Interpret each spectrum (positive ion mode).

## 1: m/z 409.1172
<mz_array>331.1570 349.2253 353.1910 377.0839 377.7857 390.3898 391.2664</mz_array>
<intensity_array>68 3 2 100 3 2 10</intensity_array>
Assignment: Reads as metal adduct ion. A better scan would help confirm this. Elutes at 4.3 min.

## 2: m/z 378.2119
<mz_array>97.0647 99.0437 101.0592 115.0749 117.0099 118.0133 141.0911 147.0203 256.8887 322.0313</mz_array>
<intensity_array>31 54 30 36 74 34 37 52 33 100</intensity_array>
<assignment>"C6H9O+" "C5H7O2+" "C5H9O2+" "C6H11O2+" "" "" "C8H13O2+" "" "" ""</assignment>
Assignment: Tentative composition C17H32NO8+. A better scan would help confirm this. Elutes at 4.4 min.

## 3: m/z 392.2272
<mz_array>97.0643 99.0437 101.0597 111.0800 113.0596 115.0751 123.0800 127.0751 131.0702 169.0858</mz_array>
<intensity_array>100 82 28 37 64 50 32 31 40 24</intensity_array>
<assignment>"C6H9O+" "C5H7O2+" "C5H9O2+" "C7H11O+" "C6H9O2+" "C6H11O2+" "C8H11O+" "C7H11O2+" "C6H11O3+" "C9H13O3+"</assignment>
Assignment: Tentative composition C18H34NO8+. Elutes at 4.2 min.

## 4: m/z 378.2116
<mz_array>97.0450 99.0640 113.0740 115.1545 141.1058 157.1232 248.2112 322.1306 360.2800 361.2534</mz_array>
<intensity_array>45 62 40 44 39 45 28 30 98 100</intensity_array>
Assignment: Tentative composition C17H32NO8+. A better scan would help confirm this. Much of the strong signal is not assigned to this ion. Elutes at 4.6 min.

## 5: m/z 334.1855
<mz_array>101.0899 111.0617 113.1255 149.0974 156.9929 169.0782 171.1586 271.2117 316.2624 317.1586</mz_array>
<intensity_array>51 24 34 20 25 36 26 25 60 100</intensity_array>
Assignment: Composition C15H28NO7+; not identified further. A better scan would help confirm this. Much of the strong signal is not assigned to this ion. Elutes at 4.3 min.

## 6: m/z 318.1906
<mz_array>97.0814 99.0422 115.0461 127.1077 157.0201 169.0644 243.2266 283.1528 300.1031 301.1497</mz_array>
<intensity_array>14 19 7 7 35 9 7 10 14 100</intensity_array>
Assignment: Composition C15H28NO6+; not identified further. A better scan would help confirm this. Elutes at 4.3 min.

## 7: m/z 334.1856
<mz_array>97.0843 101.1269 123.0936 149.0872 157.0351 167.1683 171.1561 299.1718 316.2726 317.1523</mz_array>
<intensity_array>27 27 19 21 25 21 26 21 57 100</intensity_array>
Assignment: Tentative composition C15H28NO7+. A better scan would help confirm this. Much of the strong signal is not assigned to this ion. Elutes at 4.4 min.

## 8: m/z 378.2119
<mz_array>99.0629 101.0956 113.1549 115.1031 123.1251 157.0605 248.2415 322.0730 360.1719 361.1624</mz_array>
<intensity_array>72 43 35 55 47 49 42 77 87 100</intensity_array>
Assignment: Tentative composition C17H32NO8+. A better scan would help confirm this. Much of the strong signal is not assigned to this ion. Elutes at 4.4 min.

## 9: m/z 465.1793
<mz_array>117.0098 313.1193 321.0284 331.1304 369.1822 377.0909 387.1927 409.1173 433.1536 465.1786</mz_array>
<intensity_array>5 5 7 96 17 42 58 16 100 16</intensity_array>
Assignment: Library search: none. Tentative formulas, best first: C20H35O8P2+ 0.68. Top candidate: [M+H]+ of C20H34O8P2. Assuming C20H35O8P2+: assigned ions: 433.1536 C19H31O7P2+, 409.1173 C16H27O8P2+, 377.0909 C15H23O7P2+, 369.1822 C19H30O5P+, 321.0284 C11H15O7P2+, 313.1193 C15H22O5P+. Neutral losses: CH4O to 433.1536, C4H8 to 409.1173. Elutes at 4.2 min.

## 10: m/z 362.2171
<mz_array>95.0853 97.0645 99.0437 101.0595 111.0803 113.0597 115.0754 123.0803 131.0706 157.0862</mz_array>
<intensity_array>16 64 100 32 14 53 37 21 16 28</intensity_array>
<assignment>"C7H11+" "C6H9O+" "C5H7O2+" "C5H9O2+" "C7H11O+" "C6H9O2+" "C6H11O2+" "C8H11O+" "C6H11O3+" "C8H13O3+"</assignment>
Assignment: C17H32NO7+; most likely C17H28O7 as [M+NH4]+. No structure assigned. Elutes at 4.4 min.

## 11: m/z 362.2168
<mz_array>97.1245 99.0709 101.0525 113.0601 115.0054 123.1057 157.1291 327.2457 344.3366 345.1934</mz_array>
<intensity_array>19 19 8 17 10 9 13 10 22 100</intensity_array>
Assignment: Composition C17H32NO7+; not identified further. A better scan would help confirm this. Elutes at 4.3 min.

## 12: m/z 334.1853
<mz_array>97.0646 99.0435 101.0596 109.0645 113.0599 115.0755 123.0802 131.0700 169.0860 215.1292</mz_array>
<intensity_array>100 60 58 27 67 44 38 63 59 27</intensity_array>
<assignment>"C6H9O+" "C5H7O2+" "C5H9O2+" "C7H9O+" "C6H9O2+" "C6H11O2+" "C8H11O+" "C6H11O3+" "C9H13O3+" "C14H17NO+•"</assignment>
Assignment: Composition C15H28NO7+; not identified further. A better scan would help confirm this. Elutes at 4.1 min.

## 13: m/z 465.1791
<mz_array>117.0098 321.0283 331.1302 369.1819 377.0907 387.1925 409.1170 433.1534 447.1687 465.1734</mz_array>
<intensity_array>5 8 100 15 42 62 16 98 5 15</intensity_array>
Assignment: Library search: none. Tentative formulas, best first: C20H35O8P2+ 0.65. Top candidate: [M+H]+ of C20H34O8P2. Assuming C20H35O8P2+: fragment formulas: 447.1687 C20H33O7P2+, 433.1534 C19H31O7P2+, 409.1170 C16H27O8P2+, 377.0907 C15H23O7P2+, 369.1819 C19H30O5P+, 321.0283 C11H15O7P2+. Neutral losses: CH4O to 433.1534, C4H8 to 409.1170. Elutes at 4.0 min.

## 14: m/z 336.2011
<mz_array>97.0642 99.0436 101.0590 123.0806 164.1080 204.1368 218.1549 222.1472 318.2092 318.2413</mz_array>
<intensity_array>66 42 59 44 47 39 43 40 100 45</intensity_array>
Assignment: Tentative composition C15H30NO7+. Another ion of the same compound would help confirm this. Elutes at 4.0 min.

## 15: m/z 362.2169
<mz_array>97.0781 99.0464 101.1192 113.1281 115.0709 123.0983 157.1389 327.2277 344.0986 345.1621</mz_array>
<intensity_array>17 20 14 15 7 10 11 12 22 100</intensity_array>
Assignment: Composition C17H32NO7+; not identified further. A better scan would help confirm this. Much of the strong signal is not assigned to this ion. Elutes at 4.6 min.

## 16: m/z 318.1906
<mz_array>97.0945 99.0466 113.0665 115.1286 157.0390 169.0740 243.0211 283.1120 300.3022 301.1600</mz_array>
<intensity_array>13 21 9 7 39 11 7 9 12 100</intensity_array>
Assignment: Composition C15H28NO6+; not identified further. A better scan would help confirm this. Elutes at 4.1 min.

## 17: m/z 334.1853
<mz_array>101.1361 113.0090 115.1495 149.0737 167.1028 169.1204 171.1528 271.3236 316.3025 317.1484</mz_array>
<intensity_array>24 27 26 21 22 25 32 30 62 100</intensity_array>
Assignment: Composition C15H28NO7+; not identified further. A better scan would help confirm this. Elutes at 4.1 min.

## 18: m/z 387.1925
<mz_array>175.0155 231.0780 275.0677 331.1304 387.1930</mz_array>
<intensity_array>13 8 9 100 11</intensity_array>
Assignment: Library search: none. Tentative formulas, best first: C19H32O6P+ 0.53; C24H28NaO3+ 0.08. Assuming C19H32O6P+: fragments: 331.1304 C15H24O6P+, 275.0677 C11H16O6P+, 231.0780 C10H16O4P+, 175.0155 C6H8O4P+. Neutral losses: C4H8 to 331.1304. Elutes at 4.5 min.

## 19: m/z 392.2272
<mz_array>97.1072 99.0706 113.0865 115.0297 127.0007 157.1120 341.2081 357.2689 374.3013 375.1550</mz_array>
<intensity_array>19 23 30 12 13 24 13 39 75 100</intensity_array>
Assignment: Tentative composition C18H34NO8+. A better scan would help confirm this. Much of the strong signal is not assigned to this ion. Elutes at 4.2 min.

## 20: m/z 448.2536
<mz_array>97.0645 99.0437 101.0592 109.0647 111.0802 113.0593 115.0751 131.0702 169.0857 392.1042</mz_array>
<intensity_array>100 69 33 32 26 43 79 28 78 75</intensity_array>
<assignment>"C6H9O+" "C5H7O2+" "C5H9O2+" "C7H9O+" "C7H11O+" "C6H9O2+" "C6H11O2+" "C6H11O3+" "C9H13O3+" ""</assignment>
Assignment: Tentative composition C21H38NO9+. Elutes at 4.1 min.

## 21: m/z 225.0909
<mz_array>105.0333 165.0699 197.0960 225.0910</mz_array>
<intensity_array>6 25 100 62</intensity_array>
<assignment>"C7H5O+" "C13H9+ (loss of C2H4O2)" "C14H13O+ (loss of CO)" "C15H13O2+ precursor"</assignment>
Assignment: Tentatively methyl 2-hydroxy-2,2-diphenylacetate, COC(=O)C(O)(c1ccccc1)c1ccccc1 (C15H14O3, [M+H-H2O]+). Elutes at 4.4 min.
Structure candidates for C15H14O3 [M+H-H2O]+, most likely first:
- methyl 2-hydroxy-2,2-diphenylacetate, COC(=O)C(O)(c1ccccc1)c1ccccc1 (69%)
- none of these (31%)

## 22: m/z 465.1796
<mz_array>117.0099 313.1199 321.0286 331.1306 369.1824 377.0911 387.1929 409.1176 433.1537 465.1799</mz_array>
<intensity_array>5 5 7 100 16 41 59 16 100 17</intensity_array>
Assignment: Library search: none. Tentative formulas, best first: C20H35O8P2+ 0.57. Top candidate: [M+H]+ of C20H34O8P2. Assuming C20H35O8P2+: fragment formulas: 433.1537 C19H31O7P2+, 409.1176 C16H27O8P2+, 377.0911 C15H23O7P2+, 369.1824 C19H30O5P+, 321.0286 C11H15O7P2+, 313.1199 C15H22O5P+. Neutral losses: CH4O to 433.1537, C4H8 to 409.1176. Elutes at 4.4 min.

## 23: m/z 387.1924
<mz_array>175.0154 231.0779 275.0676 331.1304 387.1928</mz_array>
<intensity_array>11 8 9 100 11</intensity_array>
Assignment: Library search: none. Tentative formulas, best first: C19H32O6P+ 0.55; C24H28NaO3+ 0.08. Assuming C19H32O6P+: main product ions: 331.1304 C15H24O6P+, 275.0676 C11H16O6P+, 231.0779 C10H16O4P+, 175.0154 C6H8O4P+. Neutral losses: C4H8 to 331.1304. Elutes at 4.4 min.

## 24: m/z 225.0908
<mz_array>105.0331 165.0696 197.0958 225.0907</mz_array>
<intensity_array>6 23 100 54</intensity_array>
<assignment>"C7H5O+" "C13H9+ (loss of C2H4O2)" "C14H13O+ (loss of CO)" "C15H13O2+ precursor"</assignment>
Assignment: Tentatively methyl 2-hydroxy-2,2-diphenylacetate, COC(=O)C(O)(c1ccccc1)c1ccccc1 (C15H14O3, [M+H-H2O]+). Elutes at 4.5 min.
Structure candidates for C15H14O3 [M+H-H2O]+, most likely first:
- methyl 2-hydroxy-2,2-diphenylacetate, COC(=O)C(O)(c1ccccc1)c1ccccc1 (69%)
- none of these (31%)

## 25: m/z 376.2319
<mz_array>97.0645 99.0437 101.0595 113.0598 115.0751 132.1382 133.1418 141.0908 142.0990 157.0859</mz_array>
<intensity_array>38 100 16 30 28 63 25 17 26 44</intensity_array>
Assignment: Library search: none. Tentative formulas, best first: C18H34NO7+ 0.83. Assuming C18H34NO7+: fragment formulas: 157.0859 C8H13O3+, 141.0908 C8H13O2+, 115.0751 C6H11O2+, 113.0598 C6H9O2+, 101.0595 C5H9O2+, 99.0437 C5H7O2+, 97.0645 C6H9O+. Elutes at 4.1 min.

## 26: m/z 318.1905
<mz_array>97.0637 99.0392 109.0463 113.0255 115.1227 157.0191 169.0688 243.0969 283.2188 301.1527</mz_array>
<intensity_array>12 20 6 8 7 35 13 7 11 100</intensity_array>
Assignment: Composition C15H28NO6+; not identified further. A better scan would help confirm this. Elutes at 4.5 min.

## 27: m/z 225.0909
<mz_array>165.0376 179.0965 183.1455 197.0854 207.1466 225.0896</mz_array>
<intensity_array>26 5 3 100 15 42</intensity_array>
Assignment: Composition C15H13O2+; not identified further. A better scan would help confirm this. Much of the strong signal is not assigned to this ion. Elutes at 4.4 min.

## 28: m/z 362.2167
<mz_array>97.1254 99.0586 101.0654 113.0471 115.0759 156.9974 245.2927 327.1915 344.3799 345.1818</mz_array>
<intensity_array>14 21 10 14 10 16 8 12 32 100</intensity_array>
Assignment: Composition C17H32NO7+; not identified further. A better scan would help confirm this. Much of the strong signal is not assigned to this ion. Elutes at 4.1 min.

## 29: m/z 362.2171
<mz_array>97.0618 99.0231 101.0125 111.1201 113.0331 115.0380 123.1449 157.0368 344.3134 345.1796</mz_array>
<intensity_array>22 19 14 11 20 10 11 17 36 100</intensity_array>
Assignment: Composition C17H32NO7+; not identified further. A better scan would help confirm this. Elutes at 4.4 min.

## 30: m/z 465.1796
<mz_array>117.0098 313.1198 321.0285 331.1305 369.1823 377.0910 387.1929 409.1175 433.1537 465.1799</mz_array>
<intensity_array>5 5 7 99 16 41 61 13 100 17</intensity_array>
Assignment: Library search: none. Tentative formulas, best first: C20H35O8P2+ 0.56. Top candidate: [M+H]+ of C20H34O8P2. Assuming C20H35O8P2+: assigned ions: 433.1537 C19H31O7P2+, 409.1175 C16H27O8P2+, 377.0910 C15H23O7P2+, 369.1823 C19H30O5P+, 321.0285 C11H15O7P2+, 313.1198 C15H22O5P+. Neutral losses: CH4O to 433.1537, C4H8 to 409.1175. Elutes at 4.5 min.

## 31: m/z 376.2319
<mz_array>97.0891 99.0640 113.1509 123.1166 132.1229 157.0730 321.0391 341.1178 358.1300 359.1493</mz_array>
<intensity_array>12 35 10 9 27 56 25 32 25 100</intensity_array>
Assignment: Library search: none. No confident formula. Small ions: 123.1166 C9H15+. Elutes at 4.1 min.

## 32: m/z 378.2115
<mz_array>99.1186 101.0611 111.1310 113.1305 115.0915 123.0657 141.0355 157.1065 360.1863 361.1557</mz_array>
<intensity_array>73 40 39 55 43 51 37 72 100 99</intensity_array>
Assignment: Tentative composition C17H32NO8+. A better scan would help confirm this. Much of the strong signal is not assigned to this ion. Elutes at 4.1 min.

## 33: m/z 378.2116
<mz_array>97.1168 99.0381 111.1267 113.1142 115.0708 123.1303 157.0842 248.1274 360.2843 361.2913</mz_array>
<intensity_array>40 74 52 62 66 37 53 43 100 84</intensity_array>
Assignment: Tentative composition C17H32NO8+. A better scan would help confirm this. Much of the strong signal is not assigned to this ion. Elutes at 4.2 min.

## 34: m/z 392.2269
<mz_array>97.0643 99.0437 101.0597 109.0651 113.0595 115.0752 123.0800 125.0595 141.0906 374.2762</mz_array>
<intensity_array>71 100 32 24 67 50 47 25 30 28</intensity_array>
<assignment>"C6H9O+" "C5H7O2+" "C5H9O2+" "C7H9O+" "C6H9O2+" "C6H11O2+" "C8H11O+" "C7H9O2+" "C8H13O2+" ""</assignment>
Assignment: Tentative composition C18H34NO8+. Elutes at 4.0 min.

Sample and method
Acquired on: LTQ Velos ETD
Run type: pooled QC
Method: LC-MS/MS lipidomics positive mode
Project: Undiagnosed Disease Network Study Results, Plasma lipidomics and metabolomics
